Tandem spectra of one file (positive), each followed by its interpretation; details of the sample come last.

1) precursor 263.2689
132.1382,100 "C7H18NO+"
104.9921,11
245.1530,8
245.2261,7
Annotation: Tentative composition C14H35N2O2+. Retention 10.9 min.

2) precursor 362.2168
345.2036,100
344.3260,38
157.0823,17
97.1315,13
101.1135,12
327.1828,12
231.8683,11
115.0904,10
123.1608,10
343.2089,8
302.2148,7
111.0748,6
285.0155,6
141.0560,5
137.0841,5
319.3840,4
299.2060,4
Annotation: Ion formula C17H32NO7+; adduct and structure open. A better scan would help confirm this. Retention 11.0 min.

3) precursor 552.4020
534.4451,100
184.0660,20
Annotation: Tentative composition C28H59NO7P+. A better scan would help confirm this. Much of the strong signal is not assigned to this ion. Retention 11.2 min.

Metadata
Organism or sample type: Homo sapiens
MS platform: LTQ Velos ETD
Material: blood plasma
Clinical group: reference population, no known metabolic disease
Method: LC-MS/MS lipidomics positive mode
Data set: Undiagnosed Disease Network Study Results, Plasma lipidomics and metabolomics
